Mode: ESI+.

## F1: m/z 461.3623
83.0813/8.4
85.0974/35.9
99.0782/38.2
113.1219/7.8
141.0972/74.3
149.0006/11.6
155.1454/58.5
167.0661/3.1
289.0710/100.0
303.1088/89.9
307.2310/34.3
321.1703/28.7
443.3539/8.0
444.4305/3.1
Best ion formula, uncertain: C29H49O4+. A better scan would help confirm this. Much of the strong signal is not assigned to this ion. Retention time: 1297 s.

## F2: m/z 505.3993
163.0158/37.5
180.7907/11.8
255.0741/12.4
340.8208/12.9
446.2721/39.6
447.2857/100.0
Best ion formula, uncertain: C30H53N2O4+. A better scan would help confirm this. Retention time: 1320 s.

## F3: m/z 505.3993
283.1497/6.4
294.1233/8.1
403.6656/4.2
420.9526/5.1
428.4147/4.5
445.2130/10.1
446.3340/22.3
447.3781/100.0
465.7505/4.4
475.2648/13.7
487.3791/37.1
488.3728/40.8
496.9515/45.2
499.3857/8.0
Precursor loses NH3 to 488.3728. Best ion formula, uncertain: C30H53N2O4+. A better scan would help confirm this. Retention time: 1321 s.

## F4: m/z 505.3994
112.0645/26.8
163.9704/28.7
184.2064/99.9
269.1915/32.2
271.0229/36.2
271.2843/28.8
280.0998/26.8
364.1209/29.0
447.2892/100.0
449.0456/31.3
Best ion formula, uncertain: C30H53N2O4+. A better scan would help confirm this. Retention time: 1279 s.

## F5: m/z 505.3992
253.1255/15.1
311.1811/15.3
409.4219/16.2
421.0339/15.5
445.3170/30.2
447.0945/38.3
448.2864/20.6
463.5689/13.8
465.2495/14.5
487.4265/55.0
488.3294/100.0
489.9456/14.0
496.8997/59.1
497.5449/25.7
Best ion formula, uncertain: C30H53N2O4+. A better scan would help confirm this. Retention time: 1289 s.

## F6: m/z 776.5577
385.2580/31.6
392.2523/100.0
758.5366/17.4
Best ion formula, uncertain: C45H79NO7P+. A better scan would help confirm this. Retention time: 1289 s.

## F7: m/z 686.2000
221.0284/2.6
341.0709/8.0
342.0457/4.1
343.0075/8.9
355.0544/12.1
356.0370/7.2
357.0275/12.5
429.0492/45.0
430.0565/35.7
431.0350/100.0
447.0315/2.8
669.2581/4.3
Likely siloxane background ion. A better scan would help confirm this. Estimated probability 0.93. Retention time: 1303 s.

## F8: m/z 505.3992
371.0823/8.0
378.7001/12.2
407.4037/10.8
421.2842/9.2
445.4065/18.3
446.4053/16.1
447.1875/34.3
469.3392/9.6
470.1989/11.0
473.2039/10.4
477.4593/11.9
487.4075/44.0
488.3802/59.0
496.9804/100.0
Best ion formula, uncertain: C30H53N2O4+. A better scan would help confirm this. Retention time: 1341 s.

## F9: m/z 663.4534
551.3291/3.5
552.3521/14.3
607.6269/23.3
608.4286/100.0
Ion formula C42H64O4P+; adduct and structure open. A better scan would help confirm this. Much of the strong signal is not assigned to this ion. Retention time: 1271 s.

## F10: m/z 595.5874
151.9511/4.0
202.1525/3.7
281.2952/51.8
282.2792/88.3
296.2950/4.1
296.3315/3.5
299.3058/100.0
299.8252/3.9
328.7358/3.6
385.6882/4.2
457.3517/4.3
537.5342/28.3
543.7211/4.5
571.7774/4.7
Candidate ion formulas, none certain: C36H75N4O2+ 0.39. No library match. Retention time: 1283 s.

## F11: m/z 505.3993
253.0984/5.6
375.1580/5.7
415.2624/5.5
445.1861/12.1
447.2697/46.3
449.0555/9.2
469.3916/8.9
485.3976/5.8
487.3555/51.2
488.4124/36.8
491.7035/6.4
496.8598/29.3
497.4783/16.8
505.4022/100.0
Best ion formula, uncertain: C30H53N2O4+. A better scan would help confirm this. Much of the strong signal is not assigned to this ion. Retention time: 1308 s.

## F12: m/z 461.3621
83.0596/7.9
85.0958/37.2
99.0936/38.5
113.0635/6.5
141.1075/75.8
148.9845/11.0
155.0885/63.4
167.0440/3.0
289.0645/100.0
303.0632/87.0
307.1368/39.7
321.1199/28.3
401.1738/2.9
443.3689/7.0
Ion formula C29H49O4+; adduct and structure open. A better scan would help confirm this. Much of the strong signal is not assigned to this ion. Retention time: 1344 s.

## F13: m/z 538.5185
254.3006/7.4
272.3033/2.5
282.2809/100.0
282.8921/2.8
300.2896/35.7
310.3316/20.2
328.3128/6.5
Likely formula C34H67NO3 ([M+H]+, ion C34H68NO3+). Retention time: 1334 s.

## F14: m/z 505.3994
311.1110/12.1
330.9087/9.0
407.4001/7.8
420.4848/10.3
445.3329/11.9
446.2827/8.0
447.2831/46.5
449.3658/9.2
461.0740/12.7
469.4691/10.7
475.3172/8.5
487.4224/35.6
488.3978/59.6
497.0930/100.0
Best ion formula, uncertain: C30H53N2O4+. A better scan would help confirm this. Retention time: 1280 s.

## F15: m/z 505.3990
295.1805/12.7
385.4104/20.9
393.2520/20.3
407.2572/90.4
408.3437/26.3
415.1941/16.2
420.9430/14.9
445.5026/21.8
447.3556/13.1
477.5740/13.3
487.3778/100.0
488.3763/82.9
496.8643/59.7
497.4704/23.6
Best ion formula, uncertain: C30H53N2O4+. A better scan would help confirm this. Retention time: 1333 s.

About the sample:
MS platform: LTQ Velos ETD
Run type: pooled QC
Method: lipidomics LC-MS/MS positive mode
Title: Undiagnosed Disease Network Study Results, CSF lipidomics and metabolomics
